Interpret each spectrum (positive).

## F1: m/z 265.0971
strong (>30%): 206.0838 [C14H10N2+•] 265.0968 [C16H13N2O2+ (precursor)]
medium (5-30%): 120.0808 167.0593 [C11H7N2+ loss of C5H6O2] 207.0892 219.0918 [C15H11N2+ loss of CH2O2] 235.0872 [C15H11N2O+ loss of CH2O] 247.0862 [C16H11N2O+ loss of H2O] 248.0911
weak (<5%): 86.0966 110.0710 185.0711 [C11H9N2O+ loss of C5H4O] 205.0755 [C14H9N2+ loss of C2H4O2] 208.0970 220.0956
-> Tentatively Perlolyrine, OCc1ccc(-c2nccc3c2[nH]c2ccccc23)o1 (C16H12N2O2, [M+H]+). (p = 0.55). tR 6.4 min.
Possible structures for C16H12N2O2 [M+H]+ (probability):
  Perlolyrine, OCc1ccc(-c2nccc3c2[nH]c2ccccc23)o1, p=55%
  something else, p=45%

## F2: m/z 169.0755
strong (>30%): 169.0754 [C11H9N2+ (precursor)]
medium (5-30%): 115.0538 [C9H7+ loss of C2H2N2]
weak (<5%): 116.0560 141.0564 142.0653 [C10H8N+ loss of HCN]
-> Tentatively Norharman, c1ccc2c(c1)[nH]c1cnccc12 (C11H8N2, [M+H]+). Class: Indoles and derivatives. (p = 0.58). tR 4.3 min.
Possible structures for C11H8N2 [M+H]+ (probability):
  Norharman, c1ccc2c(c1)[nH]c1cnccc12, p=58%
  5-Carboline, c1ccc2c(c1)[nH]c1ccncc12, p=5%
  something else, p=37%

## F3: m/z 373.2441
strong (>30%): 86.0962 [C5H12N+] 132.1019 [C6H14NO2+]
medium (5-30%): 84.0443 [C4H6NO+] 84.0806 [C5H10N+] 101.0707 [C4H9N2O+] 102.0550 [C4H8NO2+] 129.0659 [C5H9N2O2+] 143.1175 [C7H15N2O+] 171.1130 [C8H15N2O2+] 197.1286 [C10H17N2O2+ loss of C7H16N2O3] 203.1385 [C9H19N2O3+ loss of C8H14N2O2] 215.1386 [C10H19N2O3+ loss of C7H14N2O2] 242.1502 [C11H20N3O3+ loss of C6H13NO2] 243.1329 [C11H19N2O4+ loss of C6H14N2O] 260.1605 [C11H22N3O4+ loss of C6H11NO] 373.2450 [C17H33N4O5+ (precursor)]
weak (<5%): 70.0651 [C4H8N+] 72.0816 87.0989 110.0714 116.0705 120.0803 128.0701 129.1018 [C6H13N2O+] 170.1174 204.1436 225.1239 [C11H17N2O3+ loss of C6H16N2O2] 245.1863
-> Tentatively Gln-Leu-Ile, CCC(C)C(NC(=O)C(CC(C)C)NC(=O)C(N)CCC(N)=O)C(=O)O or a related isomer (C17H32N4O5, [M+H]+). (p = 0.51). tR 4.9 min.

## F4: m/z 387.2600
strong (>30%): 86.0963 [C5H12N+] 146.1173 [C7H16NO2+]
medium (5-30%): 70.0650 [C4H8N+] 72.0802 [C4H10N+] 82.0658 [C5H8N+] 84.0807 [C5H10N+] 87.0999 101.0706 [C4H9N2O+] 110.0708 [C5H8N3+] 120.0810 [C8H10N+] 128.0708 [C6H10NO2+] 129.1021 [C6H13N2O+] 143.1177 [C7H15N2O+] 171.1127 [C8H15N2O2+] 217.1533 242.1496 [C11H20N3O3+ loss of C7H15NO2] 274.1757 [C12H24N3O4+ loss of C6H11NO] 387.2594 [C18H35N4O5+ (precursor)]
weak (<5%): 84.0444 [C4H6NO+] 102.0555 116.0710 [C5H10NO2+] 129.0650 147.1209 157.1335 218.1563 241.1522
-> C18H35N4O5+; most likely C18H34N4O5 as [M+H]+. No structure assigned. (p = 0.78). tR 5.9 min.

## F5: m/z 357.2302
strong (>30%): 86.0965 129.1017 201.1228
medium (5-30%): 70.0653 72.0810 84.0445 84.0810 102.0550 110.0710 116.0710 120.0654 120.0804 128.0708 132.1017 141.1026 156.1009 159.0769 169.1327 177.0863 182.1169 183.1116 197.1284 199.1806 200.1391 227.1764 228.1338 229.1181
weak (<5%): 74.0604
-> Low-mass fragments fit 141.1026 C7H13N2O+, 132.1017 C6H14NO2+, 129.1017 C6H13N2O+, 128.0708 C6H10NO2+, 120.0804 C8H10N+, 120.0654 C4H10NO3+, 116.0710 C5H10NO2+, 110.0710 C5H8N3+, 102.0550 C4H8NO2+, 86.0965 C5H12N+, 84.0810 C5H10N+, 84.0445 C4H6NO+, 72.0810 C4H10N+, 70.0653 C4H8N+. tR 5.3 min.

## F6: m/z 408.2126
strong (>30%): 86.0964 [C5H12N+] 120.0809 [C8H10N+] 243.1332 [C11H19N2O4+ loss of C9H11NO2]
medium (5-30%): 70.0650 [C4H8N+] 72.0808 [C4H10N+] 84.0449 [C4H6NO+] 84.0803 [C5H10N+] 87.0990 102.0553 [C4H8NO2+] 110.0713 [C5H8N3+] 116.0706 [C5H10NO2+] 121.0841 128.0705 [C6H10NO2+] 129.1019 [C6H13N2O+] 132.1020 [C6H14NO2+] 136.0750 [C8H10NO+] 140.1065 [C8H14NO+] 166.0859 [C9H12NO2+] 170.0592 [C11H8NO+] 197.1277 [C10H17N2O2+] 215.1380 [C10H19N2O3+ loss of C10H11NO3] 249.1573 277.1182 [C14H17N2O4+ loss of C6H13NO2] 279.1697 [C15H23N2O3+ loss of C5H7NO3] 408.2104 [C20H30N3O6+ (precursor)]
-> Tentatively Ile-Glu-Phe, CCC(C)C(N)C(=O)NC(CCC(=O)O)C(=O)NC(Cc1ccccc1)C(=O)O or a related isomer (C20H29N3O6, [M+H]+). (p = 0.52). tR 6.0 min.
Possible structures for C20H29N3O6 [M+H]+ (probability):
  Ile-Glu-Phe, CCC(C)C(N)C(=O)NC(CCC(=O)O)C(=O)NC(Cc1ccccc1)C(=O)O, p=34%
  Leu-Glu-Phe, CC(C)CC(N)C(=O)NC(CCC(=O)O)C(=O)NC(Cc1ccccc1)C(=O)O, p=9%
  Glu-Ile-Phe, CCC(C)C(NC(=O)C(N)CCC(=O)O)C(=O)NC(Cc1ccccc1)C(=O)O, p=4%
  something else, p=53%

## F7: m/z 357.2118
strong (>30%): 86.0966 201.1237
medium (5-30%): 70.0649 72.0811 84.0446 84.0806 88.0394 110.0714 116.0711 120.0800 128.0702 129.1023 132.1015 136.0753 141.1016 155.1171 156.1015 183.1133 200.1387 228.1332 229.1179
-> Low-mass fragments fit 156.1015 C8H14NO2+, 136.0753 C8H10NO+, 132.1015 C6H14NO2+, 129.1023 C6H13N2O+, 128.0702 C6H10NO2+, 116.0711 C5H10NO2+, 110.0714 C5H8N3+, 88.0394 C3H6NO2+, 86.0966 C5H12N+, 84.0806 C5H10N+, 84.0446 C4H6NO+, 72.0811 C4H10N+, 70.0649 C4H8N+. tR 5.0 min.

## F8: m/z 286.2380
strong (>30%): 100.1122 [C6H14N+ loss of C10H18O3]
medium (5-30%): 79.0543 [C6H7+] 81.0701 [C6H9+] 95.0854 [C7H11+ loss of C9H21NO3] 101.1155 205.1581 [C14H21O+ loss of C2H11NO2] 269.1567 286.2368 [C16H32NO3+ (precursor)]
weak (<5%): 83.0865 86.0965 91.0546 93.0702 107.0854 110.0710 120.0811
-> Ion formula probably C16H32NO3+. (p = 0.87). tR 7.3 min.
Possible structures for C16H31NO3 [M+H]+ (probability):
  CCCCCCCCC(=O)NC(CCCCC)C(=O)O (in silico), p=10%
  Leu-C10:0, CCCCCCCCCC(=O)NC(CC(C)C)C(=O)O, p=4%
  something else, p=86%

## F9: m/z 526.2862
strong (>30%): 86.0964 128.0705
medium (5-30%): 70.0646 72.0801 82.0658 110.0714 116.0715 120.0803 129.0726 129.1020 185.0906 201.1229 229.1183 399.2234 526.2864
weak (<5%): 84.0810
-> Low-mass fragments fit 129.1020 C6H13N2O+, 128.0705 C6H10NO2+, 120.0803 C8H10N+, 110.0714 C5H8N3+, 86.0964 C5H12N+, 72.0801 C4H10N+, 70.0646 C4H8N+. Ranked ion formulas (unconfirmed): C24H40N5O8+ 0.16. tR 6.8 min.

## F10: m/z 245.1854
strong (>30%): 84.0809 [C5H10N+ loss of C7H15NO3] 86.0965 [C5H12N+ loss of C7H13NO3] 129.1015 [C6H13N2O+ loss of C6H12O2]
medium (5-30%): 87.1004 198.0643 228.1707 242.1860 243.0884 245.1848 [C12H25N2O3+ (precursor)]
weak (<5%): 172.0867
-> [M+H]+ of C12H24N2O3; probably H-Ile-Leu-OH, CCC(C)C(N)C(=O)NC(CC(C)C)C(=O)O or a near isomer. Class: Carboxylic acids and derivatives. (p = 0.74). tR 5.8 min.
Possible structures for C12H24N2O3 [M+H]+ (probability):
  Leucylleucine, CC(C)CC(N)C(=O)NC(CC(C)C)C(=O)O, p=30%
  H-Leu-Ile-OH, CCC(C)C(NC(=O)C(N)CC(C)C)C(=O)O, p=8%
  H-Ile-Leu-OH, CCC(C)C(N)C(=O)NC(CC(C)C)C(=O)O, p=6%
  Isoleucylisoleucine, CCC(C)C(N)C(=O)NC(C(=O)O)C(C)CC, p=4%
  something else, p=52%

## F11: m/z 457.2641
strong (>30%): 86.0965 [C5H12N+] 229.1182 [C10H17N2O4+]
medium (5-30%): 70.0657 [C4H8N+] 72.0810 [C4H10N+] 84.0435 [C4H6NO+] 84.0808 [C5H10N+] 102.0548 [C4H8NO2+] 110.0708 [C5H8N3+] 116.0706 [C5H10NO2+] 120.0809 [C8H10N+] 128.0697 [C6H10NO2+] 129.1020 [C6H13N2O+] 131.1178 [C6H15N2O+] 132.1023 [C6H14NO2+] 183.1127 [C9H15N2O2+] 185.1647 [C10H21N2O+] 200.1395 [C9H18N3O2+] 201.1233 [C9H17N2O3+] 213.1571 215.1382 [C10H19N2O3+] 227.1746 [C12H23N2O2+] 228.1349 [C10H18N3O3+] 229.1534 242.1497 [C11H20N3O3+] 246.1456 341.2174 [C16H29N4O4+ loss of C5H8O3] 342.2032 457.2640 [C21H37N4O7+ (precursor)]
-> C21H37N4O7+; most likely C21H36N4O7 as [M+H]+. No structure assigned. A better scan would help confirm this. (p = 0.88). tR 5.5 min.

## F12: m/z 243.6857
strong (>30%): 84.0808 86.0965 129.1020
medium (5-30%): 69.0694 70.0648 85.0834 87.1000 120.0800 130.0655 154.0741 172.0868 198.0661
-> No confident match or formula. tR 5.7 min.

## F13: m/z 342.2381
strong (>30%): 86.0964 [C5H12N+]
medium (5-30%): 70.0651 [C4H8N+] 72.0810 [C4H10N+] 82.0649 [C5H8N+] 84.0447 [C4H6NO+] 84.0809 [C5H10N+] 87.0997 110.0711 [C5H8N3+] 116.0705 [C5H10NO2+] 120.0810 [C8H10N+] 128.0711 [C6H10NO2+] 129.1026 [C6H13N2O+] 199.1233 199.1815 227.1755 [C12H23N2O2+ loss of C5H9NO2]
weak (<5%): 136.0750 [C8H10NO+] 182.1171
-> Tentatively Leu-Ile-Pro, CCC(C)C(NC(=O)C(N)CC(C)C)C(=O)N1CCCC1C(=O)O or a related isomer (C17H31N3O4, [M+H]+). (p = 0.51). tR 4.4 min.

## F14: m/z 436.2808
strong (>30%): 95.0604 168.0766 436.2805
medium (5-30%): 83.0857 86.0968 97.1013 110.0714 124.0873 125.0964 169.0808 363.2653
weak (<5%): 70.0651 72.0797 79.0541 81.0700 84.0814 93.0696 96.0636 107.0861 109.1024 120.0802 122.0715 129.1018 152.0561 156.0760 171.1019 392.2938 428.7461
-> Low-mass fragments fit 168.0766 C7H10N3O2+, 125.0964 C8H13O+, 110.0714 C5H8N3+, 97.1013 C7H13+, 95.0604 C5H7N2+, 86.0968 C5H12N+, 83.0857 C6H11+. Ranked ion formulas (unconfirmed): C23H38N3O5+ 0.20. tR 7.1 min.

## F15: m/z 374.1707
strong (>30%): 170.0598 [C11H8NO+]
medium (5-30%): 86.0966 [C5H12N+] 146.1176 [C7H16NO2+] 171.0627 172.1116 [C12H14N+] 301.1540 [C17H21N2O3+ loss of C2H3NO2]
weak (<5%): 70.0658 72.0806 82.0647 84.0806 88.0388 110.0711 116.0713 120.0809 128.0708 129.1015 130.0649 142.0658 142.1595 169.0759 201.1229 [C9H17N2O3+ loss of C10H7NO2] 215.0816 [C12H11N2O2+ loss of C7H13NO3] 218.1170 229.1189 374.1700 [C19H24N3O5+ (precursor)]
-> C19H24N3O5+; most likely C19H23N3O5 as [M+H]+. No structure assigned. (p = 0.70). tR 6.6 min.

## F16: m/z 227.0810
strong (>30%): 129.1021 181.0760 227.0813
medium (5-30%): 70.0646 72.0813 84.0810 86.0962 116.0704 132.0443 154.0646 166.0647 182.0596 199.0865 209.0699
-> Ion formula probably C13H11N2O2+. tR 4.8 min.

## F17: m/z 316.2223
strong (>30%): 86.0965 [C5H12N+] 157.1331 [C8H17N2O+ loss of C7H13NO3] 185.1286 [C9H17N2O2+ loss of C6H13NO2]
medium (5-30%): 70.0651 [C4H8N+] 72.0805 [C4H10N+] 84.0449 [C4H6NO+] 84.0807 [C5H10N+] 87.0997 98.0959 [C6H12N+] 120.0809 [C8H10N+ loss of C7H20N2O4] 121.0839 128.0695 [C6H10NO2+ loss of C9H20N2O2] 129.1022 [C6H13N2O+ loss of C9H17NO3] 132.1009 [C6H14NO2+ loss of C9H16N2O2] 146.0604 [C9H8NO+ loss of C6H22N2O3] 158.1174 [C8H16NO2+ loss of C7H14N2O2] 159.0914 [C10H11N2+ loss of C5H19NO4] 170.0593 [C11H8NO+ loss of C4H22N2O3] 188.0704 205.0957
weak (<5%): 116.0708 [C5H10NO2+]
-> C15H30N3O4+; most likely C15H29N3O4 as [M+H]+. No structure assigned. A better scan would help confirm this. (p = 0.89). tR 5.4 min.

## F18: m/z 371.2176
strong (>30%): 86.0964 [C5H12N+]
medium (5-30%): 70.0653 [C4H8N+] 72.0802 [C4H10N+] 84.0445 [C4H6NO+] 84.0808 [C5H10N+] 102.0544 [C4H8NO2+] 110.0709 116.0707 [C5H10NO2+] 120.0802 [C8H10N+] 128.0710 [C6H10NO2+] 129.1020 [C6H13N2O+] 132.0796 132.1022 [C6H14NO2+] 197.1294 215.1380 [C10H19N2O3+ loss of C8H12O3] 225.1233 [C11H17N2O3+ loss of C7H14O3] 240.1227 [C12H18NO4+ loss of C6H13NO2] 242.1491 243.1324 258.1331 [C12H20NO5+ loss of C6H11NO] 260.1604 371.2182 [C18H31N2O6+ (precursor)]
weak (<5%): 129.0659 [C5H9N2O2+] 185.1282 [C9H17N2O2+ loss of C9H14O4] 245.1852 [C12H25N2O3+ loss of C6H6O3]
-> Ion formula probably C18H31N2O6+. Another ion of the same compound would help confirm this. (p = 0.74). tR 5.3 min.

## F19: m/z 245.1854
strong (>30%): 70.0654 [C4H8N+ loss of C8H17NO3] 72.0808 [C4H10N+ loss of C8H15NO3] 86.0966 [C5H12N+ loss of C7H13NO3] 120.0810 [C8H10N+ loss of C4H15NO3] 146.1177 [C7H16NO2+ loss of C5H9NO] 154.0737
medium (5-30%): 82.0654 [C5H8N+ loss of C7H17NO3] 84.0810 [C5H10N+ loss of C7H15NO3] 87.0996 98.0598 [C5H8NO+ loss of C7H17NO2] 103.0542 [C8H7+ loss of C4H18N2O3] 128.0707 [C6H10NO2+ loss of C6H15NO] 129.1025 [C6H13N2O+ loss of C6H12O2] 132.1033 245.1866 [C12H25N2O3+ (precursor)]
weak (<5%): 121.0839
-> Ion formula probably C12H25N2O3+. The call may need more than this one scan. (p = 0.70). tR 5.0 min.
Possible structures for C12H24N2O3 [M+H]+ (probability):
  6-amino-2-(hexanoylamino)hexanoic acid, CCCCCC(=O)NC(CCCCN)C(=O)O, p=7%
  Ornithine-C7:0, CCCCCCC(=O)NC(CCCN)C(=O)O, p=3%
  something else, p=90%

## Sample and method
Organism: Pseudoalteromonas
Instrument: impact II
Preparation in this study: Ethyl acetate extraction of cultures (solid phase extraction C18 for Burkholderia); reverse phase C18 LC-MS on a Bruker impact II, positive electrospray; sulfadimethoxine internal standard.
Run details: material: bacterial culture from coral isolate; extract: dried (lyophilized) material
Repository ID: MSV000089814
